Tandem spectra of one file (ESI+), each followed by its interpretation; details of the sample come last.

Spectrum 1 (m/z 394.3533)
strong (>30%): 195.1236 [C8H19O5+] 133.0867 109.1021 [C8H13+] 89.0608
medium (5-30%): 177.1135 151.1489 [C11H19+] 137.1332 [C10H17+] 137.0969 [C9H13O+] 123.1177 [C9H15+] 123.0813 121.1021 119.0864 [C9H11+] 113.0607 [C6H9O2+] 111.0813 [C7H11O+] 109.0656 [C7H9O+] 107.0864 [C8H11+] 107.0712 [C4H11O3+] 101.0606 [C5H9O2+] 99.0451 [C5H7O2+] 97.1022 [C7H13+] 97.0658 [C6H9O+] 95.0865 [C7H11+] 85.0659 [C5H9O+] 83.0867 [C6H11+] 81.0710 [C6H9+] 71.0867 [C5H11+] 69.0711 [C5H9+] 57.0711 [C4H9+]
Assignment: Likely formula C21H44O5 ([M+NH4]+, ion C21H48NO5+). Class: Organooxygen compounds. This scan alone may not settle the call. Confidence 0.86. tR 790 s.
Structure candidates for C21H44O5 [M+NH4]+, most likely first: 0.10 2-[2-[2-(2-tridecoxyethoxy)ethoxy]ethoxy]ethanol, CCCCCCCCCCCCCOCCOCCOCCOCCO | 0.05 2-[2-[2-(2-tridecan-7-yloxyethoxy)ethoxy]ethoxy]ethanol, CCCCCCC(CCCCCC)OCCOCCOCCOCCO | 0.04 CCCCCCCCCCCC(C)OCCOCCOCCOCCO (in silico) | 0.81 none of these

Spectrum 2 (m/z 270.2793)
strong (>30%): 270.2805 [precursor]
medium (5-30%): 228.2331 [C14H30NO+ (loss of C3H6)] 214.1129 158.0500 133.1017 123.0811 121.1019 113.0605 109.1021 [C8H13+] 107.0865 [C8H11+] 101.0607 97.0658 [C6H9O+] 95.0864 [C7H11+] 88.0767 [C4H10NO+] 83.0866 [C6H11+] 71.0867 [C5H11+] 69.0711 [C5H9+] 57.0711 [C4H9+]
weak (<5%): 165.0916 158.1909 [C10H24N+] 149.1327 137.0965 123.1175 [C9H15+] 119.0862 111.0813 [C7H11O+] 109.0657 99.0450 81.0710 [C6H9+]
Assignment: Likely formula C17H35NO ([M+H]+, ion C17H36NO+). Confidence 0.86. tR 791 s.

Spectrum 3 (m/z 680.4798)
strong (>30%): 607.3927 551.3306 [C34H48O4P+] 495.2678 [C30H40O4P+] 439.2047 383.1417
medium (5-30%): 664.4567 663.4560 [C42H64O4P+ (loss of NH3)] 608.3970 552.3335 496.2711 440.2080 327.0782 123.1177 [C9H15+] 123.0812 109.1019 [C8H13+] 99.0452 97.0656 [C6H9O+] 95.0865 [C7H11+] 69.0710 [C5H9+] 57.0711 [C4H9+ (piece *C(C)(C)C)]
weak (<5%): 384.1437 147.1171 113.0604 111.0811 [C7H11O+] 107.0862 [C8H11+] 83.0864 [C6H11+] 81.0709 [C6H9+] 55.0553
Assignment: Likely Tris(2,4-di-tert-butylphenyl)phosphate, CC(C)(C)c1ccc(OP(=O)(Oc2ccc(C(C)(C)C)cc2C(C)(C)C)Oc2ccc(C(C)(C)C)cc2C(C)(C)C)c(C(C)(C)C)c1 (C42H63O4P, [M+NH4]+). Class: Organic phosphoric acids and derivatives. Confidence 0.83. tR 787 s.
Structure candidates for C42H63O4P [M+NH4]+, most likely first: 0.83 Tris(2,4-di-tert-butylphenyl)phosphate, CC(C)(C)c1ccc(OP(=O)(Oc2ccc(C(C)(C)C)cc2C(C)(C)C)Oc2ccc(C(C)(C)C)cc2C(C)(C)C)c(C(C)(C)C)c1 | 0.17 none of these

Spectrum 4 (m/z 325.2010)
strong (>30%): 284.2953 137.0965 [C9H13O+] 123.1173 [C9H15+] 123.0810 121.1018 113.0603 [C6H9O2+] 111.0811 [C7H11O+] 109.1018 [C8H13+] 109.0654 [C7H9O+] 107.0862 [C8H11+] 97.0656 [C6H9O+] 95.0863 [C7H11+] 83.0863 [C6H11+] 81.0708 [C6H9+] 69.0709 [C5H9+]
medium (5-30%): 169.0863 [C9H13O3+] 163.1122 [C11H15O+] 139.0755 [C8H11O2+] 135.1172 [C10H15+] 133.1015 125.0966 [C8H13O+] 119.0860 [C9H11+] 111.0448 [C6H7O2+] 101.0604 [C5H9O2+] 99.0812 [C6H11O+] 99.0449 [C5H7O2+] 67.0552 [C5H7+] 57.0710 [C4H9+]
Assignment: Best ion formula, uncertain: C18H29O5+. This spectrum alone may not be enough to confirm it. Confidence 0.56. tR 797 s.

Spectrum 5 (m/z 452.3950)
strong (>30%): 239.1498 [C10H23O6+] 133.0866 89.0607
medium (5-30%): 284.2680 177.1128 151.0974 [C6H15O4+] 137.0965 [C9H13O+] 135.1176 [C10H15+] 123.1175 [C9H15+] 123.0812 121.1020 113.0607 [C6H9O2+] 111.0813 [C7H11O+] 109.1020 [C8H13+] 109.0657 [C7H9O+] 107.0864 [C8H11+] 101.0605 [C5H9O2+] 99.0450 [C5H7O2+] 97.1021 [C7H13+] 97.0658 [C6H9O+] 95.0865 [C7H11+] 83.0866 [C6H11+] 81.0710 [C6H9+] 71.0867 [C5H11+] 69.0711 [C5H9+] 67.0553 [C5H7+] 57.0711 [C4H9+] 55.0554 [C4H7+]
Assignment: [M+NH4]+ of C24H50O6; a weak lead is CCCCCCCCCCCCCCOCCOCCOCCOCCOCCO or something close to it. Class: Organooxygen compounds. This scan alone may not settle the call. Confidence 0.68. tR 796 s.
Structure candidates for C24H50O6 [M+NH4]+, most likely first: 0.68 CCCCCCCCCCCCCCOCCOCCOCCOCCOCCO | 0.32 none of these

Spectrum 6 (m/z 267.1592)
strong (>30%): 123.0812 98.9851
medium (5-30%): 212.0975 209.1176 [C12H17O3+ (loss of C3H6O)] 207.1382 169.0868 [C9H13O3+ (loss of C6H10O)] 163.1125 [C11H15O+] 161.1329 [C12H17+] 149.0971 [C10H13O+] 139.0759 [C8H11O2+] 137.0965 [C9H13O+] 135.1175 [C10H15+] 133.1019 123.1176 [C9H15+] 121.1019 119.0863 [C9H11+] 113.0607 [C6H9O2+] 111.0814 [C7H11O+] 111.0449 [C6H7O2+] 109.1021 [C8H13+] 109.0657 [C7H9O+] 107.0864 [C8H11+] 97.0658 [C6H9O+] 95.0865 [C7H11+] 93.0708 [C7H9+] 83.0866 [C6H11+] 81.0709 [C6H9+] 69.0710 [C5H9+]
Assignment: Ion formula C15H23O4+; adduct and structure open. Confidence 0.99. tR 796 s.

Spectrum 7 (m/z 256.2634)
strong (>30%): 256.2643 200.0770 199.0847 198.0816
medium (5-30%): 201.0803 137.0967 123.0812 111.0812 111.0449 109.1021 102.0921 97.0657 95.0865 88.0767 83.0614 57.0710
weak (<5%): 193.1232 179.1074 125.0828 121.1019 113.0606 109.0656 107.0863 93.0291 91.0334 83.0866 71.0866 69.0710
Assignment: Best ion formula, uncertain: C16H34NO+. This spectrum alone may not be enough to confirm it. Much of the strong signal is not assigned to this ion. tR 799 s.

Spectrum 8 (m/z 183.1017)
strong (>30%): 123.0811 118.9680 95.0864 [C7H11+ (loss of C3H4O3)]
medium (5-30%): 183.1022 [precursor] 166.9863 165.0919 [C10H13O2+ (loss of H2O)] 141.9839 137.0966 [C9H13O+ (loss of CH2O2)] 131.9747 125.0967 [C8H13O+ (loss of C2H2O2)] 125.0603 [C7H9O2+ (loss of C3H6O)] 124.0844 123.1173 121.1019 119.0863 [C9H11+ (loss of CH2O2 + H2O)] 113.9644 113.0604 [C6H9O2+ (loss of C4H6O)] 109.1019 [C8H13+ (loss of C2H2O3)] 109.0656 [C7H9O+ (loss of C3H6O2)] 107.0862 [C8H11+ (loss of C2H4O3)] 83.0866 [C6H11+] 81.0708 [C6H9+] 67.0553 [C5H7+]
weak (<5%): 168.9817 167.9896 159.9698 150.9574 93.0708 [C7H9+ (loss of C3H6O3)]
Assignment: Likely formula C10H14O3 ([M+H]+, ion C10H15O3+). Confidence 0.83. tR 788 s.

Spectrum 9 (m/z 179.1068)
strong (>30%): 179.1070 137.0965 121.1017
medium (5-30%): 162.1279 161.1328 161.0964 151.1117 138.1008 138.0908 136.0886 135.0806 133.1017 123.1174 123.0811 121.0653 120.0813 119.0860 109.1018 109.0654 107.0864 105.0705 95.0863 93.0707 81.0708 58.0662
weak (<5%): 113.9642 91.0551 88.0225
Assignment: Mass differences fit H2O to 161.0964, C2H2O to 137.0965, C2H4O2 to 119.0860. Low-mass fragments fit 123.1174 C9H15+, 121.0653 C8H9O+, 120.0813 C8H10N+, 119.0860 C9H11+, 109.1018 C8H13+, 109.0654 C7H9O+, 107.0864 C8H11+, 105.0705 C8H9+, 95.0863 C7H11+, 93.0707 C7H9+, 81.0708 C6H9+. tR 797 s.

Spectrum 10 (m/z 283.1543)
strong (>30%): 137.0968 [C9H13O+] 123.0812 121.1020 111.0813 [C7H11O+] 109.1021 [C8H13+] 107.0864 [C8H11+] 97.1021 [C7H13+] 97.0657 [C6H9O+] 95.0865 [C7H11+] 83.0866 [C6H11+] 81.0710 [C6H9+] 69.0710 [C5H9+] 57.0711 [C4H9+]
medium (5-30%): 247.1709 149.1331 [C11H17+] 135.1174 [C10H15+] 125.0967 [C8H13O+] 123.1177 [C9H15+] 119.0863 [C9H11+] 115.0763 [C6H11O2+] 113.0605 [C6H9O2+] 111.1177 [C8H15+] 111.0449 [C6H7O2+] 109.0657 [C7H9O+] 93.0709 [C7H9+] 89.0608 [C4H9O2+] 67.0554 [C5H7+] 55.0555 [C4H7+]
Assignment: Likely formula C15H22O5 ([M+H]+, ion C15H23O5+). Confidence 0.79. tR 794 s.

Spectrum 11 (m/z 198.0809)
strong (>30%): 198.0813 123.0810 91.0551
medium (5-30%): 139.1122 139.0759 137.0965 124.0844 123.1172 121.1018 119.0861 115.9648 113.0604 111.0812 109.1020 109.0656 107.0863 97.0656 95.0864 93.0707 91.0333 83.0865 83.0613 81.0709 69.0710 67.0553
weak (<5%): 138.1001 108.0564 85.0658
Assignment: Best ion formula, uncertain: C7H12N5S+. This scan alone may not settle the call. tR 789 s.

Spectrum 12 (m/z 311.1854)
strong (>30%): 270.2800 137.0968 [C9H13O+] 135.1174 [C10H15+] 123.1175 [C9H15+] 123.0812 121.1019 113.0606 [C6H9O2+] 111.0813 [C7H11O+] 109.1020 [C8H13+] 107.0864 [C8H11+] 97.1020 [C7H13+] 97.0658 [C6H9O+] 95.0865 [C7H11+] 93.0709 [C7H9+] 83.0866 [C6H11+] 81.0709 [C6H9+] 69.0710 [C5H9+] 67.0554 [C5H7+] 57.0711 [C4H9+]
medium (5-30%): 149.1330 [C11H17+] 137.1328 [C10H17+] 133.1019 125.0967 [C8H13O+] 119.0863 [C9H11+] 109.0656 [C7H9O+] 99.0450 [C5H7O2+] 71.0867 [C5H11+] 55.0554 [C4H7+]
Assignment: Best ion formula, uncertain: C17H27O5+. This spectrum alone may not be enough to confirm it. Confidence 0.59. tR 786 s.

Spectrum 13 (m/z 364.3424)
strong (>30%): 151.0973 [C6H15O4+] 89.0608
medium (5-30%): 137.0967 [C9H13O+] 135.1174 [C10H15+] 133.0867 125.0969 [C8H13O+] 123.1177 [C9H15+] 123.0812 121.1019 119.0863 [C9H11+] 113.0606 [C6H9O2+] 111.0813 [C7H11O+] 109.1020 [C8H13+] 107.0864 [C8H11+] 101.0606 [C5H9O2+] 99.0814 [C6H11O+] 99.0451 [C5H7O2+] 97.1021 [C7H13+] 97.0658 [C6H9O+] 95.0865 [C7H11+] 85.1022 [C6H13+] 83.0867 [C6H11+] 81.0710 [C6H9+] 71.0867 [C5H11+] 69.0710 [C5H9+] 59.0503 [C3H7O+] 57.0711 [C4H9+] 55.0554 [C4H7+]
Assignment: Best ion formula, uncertain: C20H46NO4+. This scan alone may not settle the call. Confidence 0.66. tR 790 s.
Structure candidates for C20H42O4 [M+NH4]+, most likely first: 0.28 2-[2-(2-tetradecoxyethoxy)ethoxy]ethanol, CCCCCCCCCCCCCCOCCOCCOCCO | 0.04 2-[2-(2-tetradecan-2-yloxyethoxy)ethoxy]ethanol, CCCCCCCCCCCCC(C)OCCOCCOCCO | 0.68 none of these

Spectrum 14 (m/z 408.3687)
strong (>30%): 195.1234 [C8H19O5+] 133.0865 109.1020 [C8H13+] 89.0607
medium (5-30%): 137.1328 [C10H17+] 137.0967 [C9H13O+] 135.1173 [C10H15+] 123.1174 [C9H15+] 123.0811 121.1018 119.0861 [C9H11+] 113.0606 [C6H9O2+] 111.1175 [C8H15+] 111.0812 [C7H11O+] 109.0656 [C7H9O+] 107.0862 [C8H11+] 101.0605 [C5H9O2+] 99.0450 [C5H7O2+] 97.1020 [C7H13+] 97.0657 [C6H9O+] 95.0864 [C7H11+] 85.1022 [C6H13+] 83.0865 [C6H11+] 81.0709 [C6H9+] 71.0866 [C5H11+] 69.0710 [C5H9+] 67.0554 [C5H7+] 57.0710 [C4H9+]
Assignment: [M+NH4]+ of C22H46O5; a weak lead is 2-[2-[2-(2-tetradecoxyethoxy)ethoxy]ethoxy]ethanol, CCCCCCCCCCCCCCOCCOCCOCCOCCO or something close to it. This scan alone may not settle the call. Confidence 0.55. tR 795 s.
Structure candidates for C22H46O5 [M+NH4]+, most likely first: 0.55 2-[2-[2-(2-tetradecoxyethoxy)ethoxy]ethoxy]ethanol, CCCCCCCCCCCCCCOCCOCCOCCOCCO | 0.45 none of these

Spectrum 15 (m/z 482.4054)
strong (>30%): 283.1763 [C12H27O7+] 133.0865 89.0607
medium (5-30%): 177.1130 151.1487 [C11H19+] 137.0966 [C9H13O+] 123.1175 [C9H15+] 123.0812 121.1020 113.0602 [C6H9O2+] 109.1020 [C8H13+] 107.0863 [C8H11+] 97.1023 [C7H13+] 97.0657 [C6H9O+] 95.0865 [C7H11+] 83.0866 [C6H11+] 81.0710 [C6H9+] 71.0868 [C5H11+] 69.0711 [C5H9+] 57.0711 [C4H9+]
weak (<5%): 195.1233 [C8H19O5+] 137.1327 [C10H17+] 125.0967 [C8H13O+] 111.1175 [C8H15+] 111.0816 [C7H11O+] 101.0607 [C5H9O2+] 99.0450 [C5H7O2+] 55.0554 [C4H7+]
Assignment: Likely formula C25H52O7 ([M+NH4]+, ion C25H56NO7+). Confidence 0.84. tR 796 s.
Structure candidates for C25H52O7 [M+NH4]+, most likely first: 0.13 CCCCCCCCCCCCCOCCOCCOCCOCCOCCOCCO | 0.07 CCCCCCCCCCCC(C)OCCOCCOCCOCCOCCOCCO (in silico) | 0.80 none of these

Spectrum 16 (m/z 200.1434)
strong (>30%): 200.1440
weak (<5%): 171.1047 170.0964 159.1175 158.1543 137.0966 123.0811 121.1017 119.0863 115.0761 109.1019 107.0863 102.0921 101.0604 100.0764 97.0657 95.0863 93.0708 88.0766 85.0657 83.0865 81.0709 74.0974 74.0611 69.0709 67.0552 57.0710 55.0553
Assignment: Best ion formula, uncertain: C14H18N+. This spectrum alone may not be enough to confirm it. tR 792 s.

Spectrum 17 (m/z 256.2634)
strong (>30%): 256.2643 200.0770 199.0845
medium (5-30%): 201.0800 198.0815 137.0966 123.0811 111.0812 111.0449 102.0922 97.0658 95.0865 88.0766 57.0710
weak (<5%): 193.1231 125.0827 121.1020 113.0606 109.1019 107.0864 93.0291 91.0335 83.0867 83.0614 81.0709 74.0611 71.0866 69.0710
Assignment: Best ion formula, uncertain: C16H34NO+. This spectrum alone may not be enough to confirm it. tR 787 s.

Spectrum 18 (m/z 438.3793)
strong (>30%): 239.1499 [C10H23O6+] 133.0866 89.0608
medium (5-30%): 240.1533 177.1131 151.0974 [C6H15O4+] 137.0966 [C9H13O+] 135.1173 [C10H15+] 123.1176 [C9H15+] 123.0812 121.1020 113.0607 [C6H9O2+] 111.0813 [C7H11O+] 109.1021 [C8H13+] 107.0865 [C8H11+] 101.0606 [C5H9O2+] 99.0452 [C5H7O2+] 97.1020 [C7H13+] 97.0657 [C6H9O+] 95.0865 [C7H11+] 93.0711 [C7H9+] 83.0866 [C6H11+] 81.0710 [C6H9+] 71.0867 [C5H11+] 69.0711 [C5H9+] 57.0711 [C4H9+] 55.0554 [C4H7+]
weak (<5%): 67.0554 [C5H7+]
Assignment: Likely formula C23H48O6 ([M+NH4]+, ion C23H52NO6+). This scan alone may not settle the call. Confidence 0.87. tR 795 s.
Structure candidates for C23H48O6 [M+NH4]+, most likely first: 0.17 2-[2-[2-[2-(2-tridecoxyethoxy)ethoxy]ethoxy]ethoxy]ethanol, CCCCCCCCCCCCCOCCOCCOCCOCCOCCO | 0.04 CCCCCCCCCCCC(C)OCCOCCOCCOCCOCCO (in silico) | 0.79 none of these

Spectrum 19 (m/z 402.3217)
strong (>30%): 321.2432 307.2642 [C20H35O2+ (loss of C2H9NO3)] 303.2328 275.2382 [C19H31O+] 135.1173 [C10H15+] 123.1175 [C9H15+] 123.0812 121.1019 109.1020 [C8H13+] 97.0658 [C6H9O+] 95.0865 [C7H11+] 83.0866 [C6H11+] 81.0709 [C6H9+] 69.0710 [C5H9+] 67.0553 [C5H7+]
medium (5-30%): 353.2704 [C21H37O4+ (loss of CH7NO)] 175.1488 [C13H19+] 161.1331 [C12H17+] 149.1330 [C11H17+] 147.1173 [C11H15+] 137.1328 [C10H17+] 137.0968 [C9H13O+] 133.1020 113.0606 [C6H9O2+] 111.0812 [C7H11O+] 107.0865 [C8H11+] 97.1022 [C7H13+] 93.0709 [C7H9+]
Assignment: Likely formula C22H40O5 ([M+NH4]+, ion C22H44NO5+). Confidence 0.73. tR 791 s.

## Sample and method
Listed for the study as a whole: Synechococcus, environmental samples
Acquired on: Q Exactive
Method: Pos mode, MS2
Project: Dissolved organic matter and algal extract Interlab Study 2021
